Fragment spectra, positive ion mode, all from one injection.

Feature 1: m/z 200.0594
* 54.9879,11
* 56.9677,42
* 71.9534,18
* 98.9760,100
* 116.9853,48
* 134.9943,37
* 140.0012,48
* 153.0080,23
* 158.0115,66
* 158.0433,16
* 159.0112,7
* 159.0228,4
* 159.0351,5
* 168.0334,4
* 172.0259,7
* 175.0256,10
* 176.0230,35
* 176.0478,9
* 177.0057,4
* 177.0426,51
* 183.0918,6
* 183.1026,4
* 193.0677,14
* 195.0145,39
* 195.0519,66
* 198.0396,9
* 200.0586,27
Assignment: Likely calcium adduct ion: CaC7H14NO3+. Confidence 0.80. It comes off at 7 s.

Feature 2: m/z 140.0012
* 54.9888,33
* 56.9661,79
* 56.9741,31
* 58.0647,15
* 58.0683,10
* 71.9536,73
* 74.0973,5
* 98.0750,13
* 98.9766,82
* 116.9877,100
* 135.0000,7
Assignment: Likely inorganic or metal-containing ion. Confidence 0.80. It comes off at 12 s.

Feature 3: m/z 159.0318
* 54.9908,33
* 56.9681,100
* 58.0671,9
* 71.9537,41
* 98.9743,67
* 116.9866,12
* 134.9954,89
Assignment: Likely inorganic or metal-containing ion. Confidence 0.80. It comes off at 14 s.

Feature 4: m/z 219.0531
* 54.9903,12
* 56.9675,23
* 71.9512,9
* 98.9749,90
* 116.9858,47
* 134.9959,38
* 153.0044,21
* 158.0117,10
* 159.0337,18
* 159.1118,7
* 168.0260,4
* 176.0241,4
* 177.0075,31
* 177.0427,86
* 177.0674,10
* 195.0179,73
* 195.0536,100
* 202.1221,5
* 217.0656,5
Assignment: Neutral losses: C2H2O to 177.0427, C3H6 to 177.0075, C2H4O2 to 159.0337. It comes off at 15 s.

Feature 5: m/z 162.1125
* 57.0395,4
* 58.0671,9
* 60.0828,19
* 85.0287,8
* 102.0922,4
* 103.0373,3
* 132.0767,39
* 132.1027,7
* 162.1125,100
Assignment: Neutral losses: CH2O to 132.1027, C2H4O2 to 102.0922. Small ions: 132.1027 C6H14NO2+, 102.0922 C5H12NO+. It comes off at 21 s.

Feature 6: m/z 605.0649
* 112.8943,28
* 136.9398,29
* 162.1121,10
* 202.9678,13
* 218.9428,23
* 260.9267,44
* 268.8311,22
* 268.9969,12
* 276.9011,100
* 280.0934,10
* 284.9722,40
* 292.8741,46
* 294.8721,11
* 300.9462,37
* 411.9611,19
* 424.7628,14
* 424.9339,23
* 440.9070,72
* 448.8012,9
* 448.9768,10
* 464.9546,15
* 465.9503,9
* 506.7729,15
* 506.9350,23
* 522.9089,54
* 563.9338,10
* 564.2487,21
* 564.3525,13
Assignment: Likely inorganic or metal-containing ion. Confidence 0.80. It comes off at 22 s.

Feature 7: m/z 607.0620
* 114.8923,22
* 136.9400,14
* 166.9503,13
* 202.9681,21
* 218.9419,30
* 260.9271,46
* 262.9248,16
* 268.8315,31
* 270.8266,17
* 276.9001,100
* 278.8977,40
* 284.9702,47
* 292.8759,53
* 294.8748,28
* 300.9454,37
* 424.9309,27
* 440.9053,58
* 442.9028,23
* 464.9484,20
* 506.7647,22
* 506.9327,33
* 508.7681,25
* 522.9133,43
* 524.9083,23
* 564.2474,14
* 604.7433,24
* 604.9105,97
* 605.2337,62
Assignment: Likely inorganic or metal-containing ion. Confidence 0.80. It comes off at 22 s.

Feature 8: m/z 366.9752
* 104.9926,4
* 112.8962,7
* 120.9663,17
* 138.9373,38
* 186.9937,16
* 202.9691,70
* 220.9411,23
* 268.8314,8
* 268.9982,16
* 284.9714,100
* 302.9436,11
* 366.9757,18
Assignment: Likely inorganic or metal-containing ion. Confidence 0.80. It comes off at 23 s.

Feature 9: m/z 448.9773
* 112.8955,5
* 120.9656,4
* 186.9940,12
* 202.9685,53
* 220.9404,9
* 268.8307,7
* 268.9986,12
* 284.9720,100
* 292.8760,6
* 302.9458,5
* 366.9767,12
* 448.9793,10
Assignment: Likely inorganic or metal-containing ion. Confidence 0.80. It comes off at 24 s.

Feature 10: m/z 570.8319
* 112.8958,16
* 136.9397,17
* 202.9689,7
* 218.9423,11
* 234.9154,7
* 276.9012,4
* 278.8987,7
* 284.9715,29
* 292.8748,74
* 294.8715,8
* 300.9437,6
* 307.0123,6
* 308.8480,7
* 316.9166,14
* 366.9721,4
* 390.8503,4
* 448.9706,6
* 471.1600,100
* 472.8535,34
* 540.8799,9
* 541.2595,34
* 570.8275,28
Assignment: Likely inorganic or metal-containing ion. Confidence 0.80. It comes off at 24 s.

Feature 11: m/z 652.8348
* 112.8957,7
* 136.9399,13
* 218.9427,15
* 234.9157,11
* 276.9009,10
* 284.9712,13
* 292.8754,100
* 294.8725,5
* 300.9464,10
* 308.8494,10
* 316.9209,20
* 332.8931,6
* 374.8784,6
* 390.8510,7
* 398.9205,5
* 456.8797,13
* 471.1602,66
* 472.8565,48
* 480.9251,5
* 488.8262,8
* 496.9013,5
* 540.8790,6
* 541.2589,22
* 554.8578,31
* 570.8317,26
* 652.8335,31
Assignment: Likely inorganic or metal-containing ion. Confidence 0.80. It comes off at 24 s.

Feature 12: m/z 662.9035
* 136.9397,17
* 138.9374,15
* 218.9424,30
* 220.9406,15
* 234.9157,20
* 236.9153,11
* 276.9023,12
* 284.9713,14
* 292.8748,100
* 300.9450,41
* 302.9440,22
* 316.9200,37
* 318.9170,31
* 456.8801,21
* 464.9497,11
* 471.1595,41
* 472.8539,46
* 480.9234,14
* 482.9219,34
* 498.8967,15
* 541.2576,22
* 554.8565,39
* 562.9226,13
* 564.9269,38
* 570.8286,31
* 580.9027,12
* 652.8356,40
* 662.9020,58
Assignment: Likely inorganic or metal-containing ion. Confidence 0.80. It comes off at 24 s.

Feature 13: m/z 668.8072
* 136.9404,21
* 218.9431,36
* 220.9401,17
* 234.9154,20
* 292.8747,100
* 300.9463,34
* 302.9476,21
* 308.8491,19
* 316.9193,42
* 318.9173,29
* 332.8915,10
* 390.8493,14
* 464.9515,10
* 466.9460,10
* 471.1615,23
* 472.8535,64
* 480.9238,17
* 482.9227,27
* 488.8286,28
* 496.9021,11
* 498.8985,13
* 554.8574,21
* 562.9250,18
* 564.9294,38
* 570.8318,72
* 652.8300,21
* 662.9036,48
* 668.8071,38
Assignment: Likely inorganic or metal-containing ion. Confidence 0.80. It comes off at 24 s.

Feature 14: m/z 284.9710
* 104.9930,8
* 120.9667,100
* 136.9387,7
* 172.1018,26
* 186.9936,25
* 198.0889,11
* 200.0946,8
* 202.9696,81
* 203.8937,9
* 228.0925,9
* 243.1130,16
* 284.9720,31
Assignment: Likely salt cluster ion: C6H9O6Na3K+. Confidence 0.97. It comes off at 26 s.

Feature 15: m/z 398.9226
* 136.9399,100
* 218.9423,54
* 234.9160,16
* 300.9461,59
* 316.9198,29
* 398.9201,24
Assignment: Likely inorganic or metal-containing ion. Confidence 0.80. It comes off at 26 s.

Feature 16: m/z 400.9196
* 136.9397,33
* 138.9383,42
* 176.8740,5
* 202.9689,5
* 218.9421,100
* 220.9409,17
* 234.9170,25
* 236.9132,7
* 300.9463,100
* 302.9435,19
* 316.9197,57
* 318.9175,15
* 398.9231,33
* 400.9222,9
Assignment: Likely inorganic or metal-containing ion. Confidence 0.80. It comes off at 26 s.

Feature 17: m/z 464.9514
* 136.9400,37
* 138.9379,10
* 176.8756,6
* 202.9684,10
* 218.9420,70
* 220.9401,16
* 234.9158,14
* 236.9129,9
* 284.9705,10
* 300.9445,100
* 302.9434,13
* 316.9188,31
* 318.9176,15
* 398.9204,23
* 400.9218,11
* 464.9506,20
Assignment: Likely inorganic or metal-containing ion. Confidence 0.80. It comes off at 27 s.

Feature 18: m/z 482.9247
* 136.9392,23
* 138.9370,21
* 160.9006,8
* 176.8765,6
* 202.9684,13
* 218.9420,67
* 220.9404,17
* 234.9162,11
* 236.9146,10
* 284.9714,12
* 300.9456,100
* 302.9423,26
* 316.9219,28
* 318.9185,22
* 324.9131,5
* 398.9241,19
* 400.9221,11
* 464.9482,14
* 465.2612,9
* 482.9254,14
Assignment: Likely inorganic or metal-containing ion. Confidence 0.80. It comes off at 27 s.

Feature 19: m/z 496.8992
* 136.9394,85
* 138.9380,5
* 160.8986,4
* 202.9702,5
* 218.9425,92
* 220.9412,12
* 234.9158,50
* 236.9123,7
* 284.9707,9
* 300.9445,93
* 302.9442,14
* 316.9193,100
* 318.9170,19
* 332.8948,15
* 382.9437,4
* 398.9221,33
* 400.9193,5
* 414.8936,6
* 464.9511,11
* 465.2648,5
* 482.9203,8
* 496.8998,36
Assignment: Likely inorganic or metal-containing ion. Confidence 0.80. It comes off at 27 s.

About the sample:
Study design: Human plasma lipidomics after dietary interventions: a saturated versus monounsaturated fat diet for 4 weeks, or overfeeding for 2 weeks. Runs are mostly individual plasma samples plus reference pooled samples.
This injection: run type: pooled QC
Dataset: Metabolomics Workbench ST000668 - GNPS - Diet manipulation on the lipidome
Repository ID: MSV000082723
